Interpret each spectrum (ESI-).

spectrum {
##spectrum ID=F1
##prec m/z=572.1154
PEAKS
78.9581: 7 (O3P-)
118.0537: 14
134.0437: 21
145.8362: 7
152.9928: 7
170.9934: 7
211.0042: 7
215.0669: 7
245.0419: 100
259.0951: 47
328.0456: 28
431.1238: 14 (C18H20N6O5P- loss of CH3NO7)
437.0668: 14
572.1135: 76 (precursor)
}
Tentative composition C19H23N7O12P-. (p = 0.51). It comes off at 349 s.

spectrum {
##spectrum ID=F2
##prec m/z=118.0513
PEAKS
56.0145: 7 (C2H2NO- loss of C2H6O2)
74.0258: 100 (C2H4NO2- glycinate)
}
[M-H]- of C4H9NO3, probably threonine, CC(O)C(N)C(=O)O. (p = 0.73). It comes off at 349 s.
Ranked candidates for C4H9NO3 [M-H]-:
  73% threonine, CC(O)C(N)C(=O)O
  5% 1-amino-1,3-dihydroxybutan-2-one, CC(O)C(=O)C(N)O
  3% CC(O)C(O)C=NO (in silico)
  19% not listed

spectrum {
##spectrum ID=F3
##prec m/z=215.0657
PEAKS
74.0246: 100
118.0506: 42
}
Candidate ion formulas, none certain: C8H11N2O5-, score 0.14. Fragments with one fitting formula: 118.0506 C4H8NO3-, 74.0246 C2H4NO2-. Commonly read as 74.0246 (glycinate), though other structures fit. It comes off at 349 s.

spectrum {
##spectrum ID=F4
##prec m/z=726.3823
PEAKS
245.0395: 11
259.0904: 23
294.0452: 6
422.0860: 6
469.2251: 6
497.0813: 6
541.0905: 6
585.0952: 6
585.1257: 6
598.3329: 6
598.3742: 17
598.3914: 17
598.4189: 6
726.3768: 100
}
Candidate ion formulas, none certain: C33H61NO14P-, score 0.43. It comes off at 350 s.

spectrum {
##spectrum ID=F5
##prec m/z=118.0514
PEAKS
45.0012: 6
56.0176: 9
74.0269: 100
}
Tentative composition C4H8NO3-. Possibly formed in the source. Some main peaks are unassigned, so the spectrum may be mixed. It comes off at 351 s.

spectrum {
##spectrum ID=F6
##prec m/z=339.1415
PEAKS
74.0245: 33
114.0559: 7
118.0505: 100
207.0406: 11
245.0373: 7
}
Candidate ion formulas, none certain: C12H23N2O9-, score 0.31. Fragments with one fitting formula: 118.0505 C4H8NO3-, 114.0559 C5H8NO2-, 74.0245 C2H4NO2-. Commonly read as 74.0245 (glycinate), though other structures fit. It comes off at 351 s.

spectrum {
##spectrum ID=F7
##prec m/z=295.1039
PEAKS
59.0161: 13
74.0293: 20
89.0224: 7
93.0414: 7
100.0358: 7
108.0564: 13 (C5H6N3- loss of C7H9NO5)
118.0551: 26
136.0488: 13
137.0372: 13
152.9944: 7
154.0617: 100 (C6H8N3O2- loss of C6H7NO3)
171.0024: 7
}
Ion C12H15N4O5-, likely [M-H]- of C12H16N4O5; structure open. This scan alone may not settle the call. (p = 0.73). It comes off at 351 s.

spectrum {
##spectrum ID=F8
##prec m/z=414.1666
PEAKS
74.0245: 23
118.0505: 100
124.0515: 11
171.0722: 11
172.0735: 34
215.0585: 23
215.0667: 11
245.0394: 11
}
Fragments with one fitting formula: 118.0505 C4H8NO3-, 74.0245 C2H4NO2-. Commonly read as 74.0245 (glycinate), though other structures fit. The spectrum may be mixed. It comes off at 352 s.

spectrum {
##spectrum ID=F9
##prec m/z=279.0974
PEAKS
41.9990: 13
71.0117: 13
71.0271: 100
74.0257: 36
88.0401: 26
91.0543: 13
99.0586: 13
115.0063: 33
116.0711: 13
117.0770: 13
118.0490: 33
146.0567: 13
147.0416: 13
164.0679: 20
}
Fragments with one fitting formula: 116.0711 C5H10NO2-, 88.0401 C3H6NO2-, 74.0257 C2H4NO2-. Commonly read as 74.0257 (glycinate), though other structures fit. It comes off at 352 s.

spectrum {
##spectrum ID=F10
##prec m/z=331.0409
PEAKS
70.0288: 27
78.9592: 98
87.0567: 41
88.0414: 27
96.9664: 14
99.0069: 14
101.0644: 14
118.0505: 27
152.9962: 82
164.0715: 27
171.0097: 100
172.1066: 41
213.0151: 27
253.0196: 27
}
Tentative composition C9H16O11P-. This scan alone may not settle the call. Some main peaks are unassigned, so the spectrum may be mixed. It comes off at 352 s.

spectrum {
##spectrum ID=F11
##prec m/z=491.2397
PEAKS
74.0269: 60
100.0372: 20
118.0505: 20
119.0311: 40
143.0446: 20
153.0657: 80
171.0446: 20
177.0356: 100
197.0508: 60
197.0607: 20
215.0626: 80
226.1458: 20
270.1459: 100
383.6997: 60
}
Fragments with one fitting formula: 143.0446 C5H7N2O3-, 118.0505 C4H8NO3-. It comes off at 352 s.

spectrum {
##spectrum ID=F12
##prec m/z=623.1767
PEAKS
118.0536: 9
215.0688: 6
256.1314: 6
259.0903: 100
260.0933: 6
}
Candidate ion formulas, none certain: C24H35N2O15S-, score 0.16. It comes off at 352 s.

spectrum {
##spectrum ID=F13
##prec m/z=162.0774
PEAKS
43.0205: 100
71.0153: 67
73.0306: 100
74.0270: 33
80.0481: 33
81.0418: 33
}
Tentative composition C6H12NO4-. It comes off at 353 s.

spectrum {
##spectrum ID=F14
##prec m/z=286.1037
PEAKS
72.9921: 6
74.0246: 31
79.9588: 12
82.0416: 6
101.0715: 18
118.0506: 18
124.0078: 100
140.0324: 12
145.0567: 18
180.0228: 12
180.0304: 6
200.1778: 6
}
Fragments with one fitting formula: 118.0506 C4H8NO3-, 101.0715 C4H9N2O-, 74.0246 C2H4NO2-, 72.9921 C2HO3-. Commonly read as 74.0246 (glycinate), though other structures fit. The spectrum may be mixed. It comes off at 353 s.

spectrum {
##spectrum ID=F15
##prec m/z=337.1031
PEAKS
42.0008: 33
58.0283: 33
59.0140: 67 (C2H3O2-)
71.0106: 33
74.0185: 33
74.0258: 33 (C2H4NO2-)
88.0389: 67 (C3H6NO2-)
115.0034: 100 (C4H3O4-)
118.0506: 67 (C4H8NO3-)
144.0650: 67 (C6H10NO3- loss of C9H7NO4)
162.0549: 67 (C9H8NO2- loss of C6H9NO5)
162.0745: 100
196.0522: 67
221.0885: 67
}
Tentative composition C15H17N2O7-. This scan alone may not settle the call. (p = 0.69). It comes off at 353 s.
Ranked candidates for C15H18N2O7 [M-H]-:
  6% CC(=O)NC(Cc1ccc(O)cc1)C(=O)NC(CC(=O)O)C(=O)O (in silico)
  6% CC(NC(=O)OCc1ccccc1)C(=O)NC(CC(=O)O)C(=O)O
  88% not listed

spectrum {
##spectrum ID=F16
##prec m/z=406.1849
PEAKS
41.9963: 9
59.0140: 46 (C2H3O2-)
89.0225: 28
89.0291: 9
100.0401: 100 (C4H6NO2-)
101.0221: 18
113.0319: 9
118.0491: 28
119.0374: 28
158.0958: 18
185.0956: 28
232.0906: 18
243.0772: 18 (C13H11N2O3- loss of C3H17NO6)
406.1826: 18 (precursor)
}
Ion C16H28N3O9-, likely [M-H]- of C16H29N3O9; structure open. This scan alone may not settle the call. (p = 0.81). It comes off at 354 s.

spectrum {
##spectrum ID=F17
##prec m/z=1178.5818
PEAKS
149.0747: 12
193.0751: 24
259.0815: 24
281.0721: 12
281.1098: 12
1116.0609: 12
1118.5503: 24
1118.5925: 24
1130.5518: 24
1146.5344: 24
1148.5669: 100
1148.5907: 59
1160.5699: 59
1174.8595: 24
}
Mass differences fit H2O to 1160.5699, CH2O to 1148.5669. It comes off at 354 s.

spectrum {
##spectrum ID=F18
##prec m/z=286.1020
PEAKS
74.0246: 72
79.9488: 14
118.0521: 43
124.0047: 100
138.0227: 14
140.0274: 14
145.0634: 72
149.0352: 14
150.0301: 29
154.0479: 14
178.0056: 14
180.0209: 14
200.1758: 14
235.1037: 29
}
Candidate ion formulas, none certain: C12H14F2N3O3-, score 0.41. Fragments with one fitting formula: 74.0246 C2H4NO2-. Commonly read as 74.0246 (glycinate), though other structures fit. The spectrum may be mixed. It comes off at 355 s.

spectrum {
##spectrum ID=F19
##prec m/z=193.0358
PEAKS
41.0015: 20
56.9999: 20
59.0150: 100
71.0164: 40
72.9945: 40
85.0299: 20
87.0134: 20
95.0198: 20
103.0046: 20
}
Composition C6H9O7-; not identified further. This scan alone may not settle the call. It comes off at 355 s.

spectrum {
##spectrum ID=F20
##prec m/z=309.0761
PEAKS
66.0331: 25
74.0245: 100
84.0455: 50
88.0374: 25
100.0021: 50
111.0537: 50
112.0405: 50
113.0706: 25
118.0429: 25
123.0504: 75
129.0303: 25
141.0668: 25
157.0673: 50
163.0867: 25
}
Fragments with one fitting formula: 112.0405 C5H6NO2-, 84.0455 C4H6NO-, 74.0245 C2H4NO2-. Commonly read as 74.0245 (glycinate), though other structures fit. It comes off at 356 s.

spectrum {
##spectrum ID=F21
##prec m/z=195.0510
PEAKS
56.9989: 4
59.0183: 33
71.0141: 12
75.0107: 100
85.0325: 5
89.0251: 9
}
Composition C6H11O7-; not identified further. This scan alone may not settle the call. Some main peaks are unassigned, so the spectrum may be mixed. It comes off at 358 s.

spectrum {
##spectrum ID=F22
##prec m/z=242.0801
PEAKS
59.0139: 21 (C2H3O2- loss of C5H14NO4P)
59.0215: 7
61.9876: 14
71.0153: 14
74.0209: 14
75.0107: 39
78.9580: 100 (O3P- loss of C7H17NO3)
87.0056: 7
89.0264: 14
96.9693: 7 (H2O4P- loss of C7H15NO2)
99.0125: 14
111.0108: 14
168.0405: 21
171.0061: 7 (C3H8O6P- loss of C4H9N)
}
Composition C7H17NO6P-; not identified further. Class: Organic phosphoric acids and derivatives. This scan alone may not settle the call. (p = 0.98). It comes off at 358 s.

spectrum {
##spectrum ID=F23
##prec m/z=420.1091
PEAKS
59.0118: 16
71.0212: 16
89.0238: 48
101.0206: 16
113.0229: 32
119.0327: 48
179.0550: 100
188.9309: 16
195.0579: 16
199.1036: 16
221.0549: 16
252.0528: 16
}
Tentatively Gal.beta.1-4GlcNAc, CC(=O)NC1C(O)OC(CO)C(OC2OC(CO)C(O)C(O)C2O)C1O or a related isomer (C14H25NO11, [M+Cl]-). What was isolated is the M+2 isotope of that ion. (p = 0.53). It comes off at 358 s.

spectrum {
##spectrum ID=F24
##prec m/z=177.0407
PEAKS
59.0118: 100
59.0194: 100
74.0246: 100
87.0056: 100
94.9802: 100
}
Tentative composition C6H9O6-. Some main peaks are unassigned, so the spectrum may be mixed. It comes off at 358 s.

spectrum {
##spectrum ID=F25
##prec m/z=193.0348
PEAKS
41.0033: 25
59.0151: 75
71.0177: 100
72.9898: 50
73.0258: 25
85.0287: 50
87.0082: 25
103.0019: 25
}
Fragments with one fitting formula: 87.0082 C3H3O3-, 59.0151 C2H3O2-, 41.0033 C2HO-. It comes off at 358 s.

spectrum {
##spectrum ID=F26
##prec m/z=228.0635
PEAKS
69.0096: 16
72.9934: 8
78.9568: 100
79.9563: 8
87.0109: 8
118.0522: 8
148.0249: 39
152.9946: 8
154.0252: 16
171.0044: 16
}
Fragments with one fitting formula: 72.9934 C2HO3-, 69.0096 C2HN2O-. It comes off at 359 s.

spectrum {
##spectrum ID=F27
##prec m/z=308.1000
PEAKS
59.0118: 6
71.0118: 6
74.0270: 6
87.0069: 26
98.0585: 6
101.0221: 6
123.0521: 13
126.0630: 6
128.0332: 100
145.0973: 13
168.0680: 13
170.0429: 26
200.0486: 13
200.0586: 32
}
Composition C11H18NO9-; not identified further. This scan alone may not settle the call. It comes off at 359 s.

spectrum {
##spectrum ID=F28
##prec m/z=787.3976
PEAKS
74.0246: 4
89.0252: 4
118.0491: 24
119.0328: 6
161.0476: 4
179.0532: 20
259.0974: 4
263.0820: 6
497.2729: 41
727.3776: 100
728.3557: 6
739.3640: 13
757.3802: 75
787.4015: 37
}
Mass differences fit CH2O to 757.3802, C2H4O2 to 727.3776. It comes off at 359 s.

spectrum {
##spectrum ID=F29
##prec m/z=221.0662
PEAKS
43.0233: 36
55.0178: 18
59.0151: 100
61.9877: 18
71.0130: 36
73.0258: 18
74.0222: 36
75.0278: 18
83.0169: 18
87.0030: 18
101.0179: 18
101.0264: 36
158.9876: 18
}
Tentative composition C8H13O7-. Some main peaks are unassigned, so the spectrum may be mixed. It comes off at 360 s.

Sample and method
Source: Homo sapiens
Mass spectrometer: ABI Sciex 6600 TripleTOF
Study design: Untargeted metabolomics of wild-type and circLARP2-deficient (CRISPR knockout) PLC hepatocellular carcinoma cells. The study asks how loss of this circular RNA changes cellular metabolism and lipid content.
Genotype: circLARP2 knockout
Strain: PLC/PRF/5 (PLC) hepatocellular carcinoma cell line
Material: Cultured cells
Run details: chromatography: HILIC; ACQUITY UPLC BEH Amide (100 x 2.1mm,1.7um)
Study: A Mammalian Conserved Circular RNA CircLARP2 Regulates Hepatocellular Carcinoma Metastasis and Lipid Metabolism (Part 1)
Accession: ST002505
